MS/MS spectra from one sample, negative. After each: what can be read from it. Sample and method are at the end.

{"spectrum": "F1", "ce": 77, "parentMz": 265.0750, "charge": "1-", "masses": [59.0140, 150.1091, 153.8209, 167.9387], "heights": [100, 30, 34, 28], "ann": ["C2H3O2-", "", "", ""]}
Assignment: Ion formula C10H17O6S-; adduct and structure open. A better scan would help confirm this. Retention time: 919 s.

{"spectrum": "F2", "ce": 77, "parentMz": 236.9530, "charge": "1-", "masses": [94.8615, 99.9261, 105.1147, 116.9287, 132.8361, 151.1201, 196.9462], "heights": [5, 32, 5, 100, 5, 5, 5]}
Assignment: Likely inorganic or metal-containing ion. A better scan would help confirm this. Retention time: 916 s.

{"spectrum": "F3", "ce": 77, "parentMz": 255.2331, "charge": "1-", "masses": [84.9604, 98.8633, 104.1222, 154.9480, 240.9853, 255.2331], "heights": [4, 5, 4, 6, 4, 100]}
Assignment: Tentative composition C16H31O2-. Retention time: 916 s.

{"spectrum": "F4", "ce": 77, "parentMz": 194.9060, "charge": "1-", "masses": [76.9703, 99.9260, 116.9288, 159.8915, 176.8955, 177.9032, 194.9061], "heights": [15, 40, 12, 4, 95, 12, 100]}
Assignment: Likely inorganic or metal-containing ion. Retention time: 916 s.

{"spectrum": "F5", "ce": 77, "parentMz": 265.0750, "charge": "1-", "masses": [59.0140, 94.1024, 95.1264, 96.9604], "heights": [100, 25, 26, 39], "ann": ["C2H3O2-", "", "", "HO4S-"]}
Assignment: Tentative composition C10H17O6S-. Retention time: 915 s.

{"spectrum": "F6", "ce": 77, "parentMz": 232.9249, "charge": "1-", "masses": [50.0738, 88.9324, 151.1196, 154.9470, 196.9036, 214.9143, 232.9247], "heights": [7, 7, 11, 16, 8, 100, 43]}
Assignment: Likely inorganic or metal-containing ion. Retention time: 918 s.

{"spectrum": "F7", "ce": 77, "parentMz": 96.9697, "masses": [51.0130, 78.9591, 79.9575, 96.9698], "heights": [6, 100, 7, 29], "ann": ["", "CClO2-", "", "precursor"]}
Assignment: Tentative composition CH2ClO3-. A better scan would help confirm this. Retention time: 915 s.
Structure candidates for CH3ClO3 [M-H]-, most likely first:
chloromethanetriol, OC(O)(O)Cl, p=0.21
not listed, p=0.79

{"spectrum": "F8", "ce": 77, "parentMz": 172.9581, "charge": "1-", "masses": [76.9701, 154.9477, 172.9576], "heights": [26, 100, 3], "ann": ["CHO2S-", "C2H3O4S2-", "precursor"]}
Assignment: Tentative composition C2H5O5S2-. A better scan would help confirm this. Retention time: 918 s.

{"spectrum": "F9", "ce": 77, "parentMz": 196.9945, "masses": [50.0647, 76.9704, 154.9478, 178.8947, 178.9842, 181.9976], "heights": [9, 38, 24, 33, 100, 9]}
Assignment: Likely inorganic or metal-containing ion. Retention time: 914 s.

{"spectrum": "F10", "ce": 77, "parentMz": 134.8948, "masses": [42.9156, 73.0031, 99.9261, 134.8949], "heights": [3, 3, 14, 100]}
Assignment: Likely inorganic or metal-containing ion. A better scan would help confirm this. Retention time: 915 s.

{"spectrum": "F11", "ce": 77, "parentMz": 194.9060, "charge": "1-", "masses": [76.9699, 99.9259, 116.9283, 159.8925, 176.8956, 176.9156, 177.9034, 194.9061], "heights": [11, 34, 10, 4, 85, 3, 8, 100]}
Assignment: Likely inorganic or metal-containing ion. Retention time: 919 s.

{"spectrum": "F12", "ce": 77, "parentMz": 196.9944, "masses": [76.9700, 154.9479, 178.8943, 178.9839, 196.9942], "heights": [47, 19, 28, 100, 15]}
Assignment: Likely inorganic or metal-containing ion. Retention time: 918 s.

{"spectrum": "F13", "ce": 77, "parentMz": 96.9697, "masses": [78.9592, 85.0013, 96.9688], "heights": [100, 7, 30], "ann": ["CClO2-", "", "precursor"]}
Assignment: Tentative composition CH2ClO3-. A better scan would help confirm this. Retention time: 919 s.
Structure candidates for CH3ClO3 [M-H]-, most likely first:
chloromethanetriol, OC(O)(O)Cl, p=0.30
chloro(trioxidanyl)methane, OOOCCl, p=0.04
not listed, p=0.66

{"spectrum": "F14", "ce": 77, "parentMz": 119.0171, "masses": [59.9675, 60.9754, 76.9702, 101.0069, 119.0172], "heights": [5, 13, 67, 8, 100], "ann": ["", "CHOS-", "CHO2S-", "C4H5OS-", "precursor"]}
Assignment: Tentative composition C4H7O2S-. Class: Sulfonyls. Retention time: 916 s.

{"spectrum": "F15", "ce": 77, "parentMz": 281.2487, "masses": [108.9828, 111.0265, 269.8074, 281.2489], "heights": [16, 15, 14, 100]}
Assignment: Tentative composition C18H33O2-. Retention time: 915 s.

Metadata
Sample origin: Escherichia coli
Mass spectrometer: Thermo Orbitrap Exploris 240
Sample: time: 4 h; strain: clinical isolate; treatment: untreated growth control; material: bacterial cell pellet
Data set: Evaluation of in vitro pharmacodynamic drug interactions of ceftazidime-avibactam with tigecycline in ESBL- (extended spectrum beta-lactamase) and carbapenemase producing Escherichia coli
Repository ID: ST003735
